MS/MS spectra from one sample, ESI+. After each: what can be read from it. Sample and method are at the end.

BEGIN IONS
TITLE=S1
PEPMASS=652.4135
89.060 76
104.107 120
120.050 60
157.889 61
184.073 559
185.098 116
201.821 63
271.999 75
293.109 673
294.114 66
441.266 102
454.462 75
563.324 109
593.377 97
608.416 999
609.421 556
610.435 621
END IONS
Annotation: By mass alone: 104.107 C5H14NO+, 89.060 C4H9O2+. Elutes at 14.3 min.

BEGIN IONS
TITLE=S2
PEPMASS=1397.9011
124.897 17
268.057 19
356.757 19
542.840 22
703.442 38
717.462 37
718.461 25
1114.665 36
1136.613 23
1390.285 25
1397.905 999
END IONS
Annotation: Best ion formula, uncertain: C77H130NaO20+. This scan alone may not settle the call. Elutes at 14.3 min.

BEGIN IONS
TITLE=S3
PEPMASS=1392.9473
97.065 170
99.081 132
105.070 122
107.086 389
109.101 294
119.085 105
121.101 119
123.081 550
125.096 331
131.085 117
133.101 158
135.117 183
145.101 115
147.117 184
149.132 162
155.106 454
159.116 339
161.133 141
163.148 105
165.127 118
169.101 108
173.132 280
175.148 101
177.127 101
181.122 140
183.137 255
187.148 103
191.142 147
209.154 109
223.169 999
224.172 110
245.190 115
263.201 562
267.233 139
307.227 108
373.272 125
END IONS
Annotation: Peaks explained: 263.201 C17H27O2+, 155.106 C9H15O2+, 123.081 C8H11O+. Best ion formula, uncertain: C77H134NO20+. (p = 0.78). Elutes at 14.3 min.

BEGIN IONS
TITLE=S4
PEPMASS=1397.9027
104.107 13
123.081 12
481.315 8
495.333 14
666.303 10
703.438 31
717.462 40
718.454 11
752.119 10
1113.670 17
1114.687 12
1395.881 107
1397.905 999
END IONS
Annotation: Best ion formula, uncertain: C77H130NaO20+. This scan alone may not settle the call. Elutes at 14.3 min.

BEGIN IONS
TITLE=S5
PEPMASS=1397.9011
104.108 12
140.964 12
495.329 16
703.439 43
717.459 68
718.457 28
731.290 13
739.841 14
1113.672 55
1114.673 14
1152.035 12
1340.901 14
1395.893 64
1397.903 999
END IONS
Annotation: Best ion formula, uncertain: C77H130NaO20+. This scan alone may not settle the call. Elutes at 14.3 min.

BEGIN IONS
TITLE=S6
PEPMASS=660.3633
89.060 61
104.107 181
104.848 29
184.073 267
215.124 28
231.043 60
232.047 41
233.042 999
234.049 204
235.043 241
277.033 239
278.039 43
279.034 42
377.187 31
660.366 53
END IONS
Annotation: By mass alone: 104.107 C5H14NO+, 89.060 C4H9O2+. Possible markers: 104.107 (choline). Elutes at 14.2 min.

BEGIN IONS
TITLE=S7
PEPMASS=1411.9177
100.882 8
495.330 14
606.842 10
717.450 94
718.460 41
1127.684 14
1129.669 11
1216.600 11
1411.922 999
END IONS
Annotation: Best ion formula, uncertain: C78H132NaO20+. This scan alone may not settle the call. Elutes at 14.2 min.

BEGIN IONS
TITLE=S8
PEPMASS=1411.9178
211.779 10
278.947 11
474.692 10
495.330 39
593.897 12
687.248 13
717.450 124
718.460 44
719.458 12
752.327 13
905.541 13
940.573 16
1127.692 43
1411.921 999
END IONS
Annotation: Main product ions: 905.541 C51H78NaO12+, 278.947 C3H3O15+. Best ion formula, uncertain: C78H132NaO20+. Elutes at 14.2 min.

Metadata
Species: Theonella swinhoei
Acquired on: Q Exactive
Preparation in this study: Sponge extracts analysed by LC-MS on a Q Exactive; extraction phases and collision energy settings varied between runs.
Material: sponge tissue
Dataset: Theonella swinhoei (white chemotype)
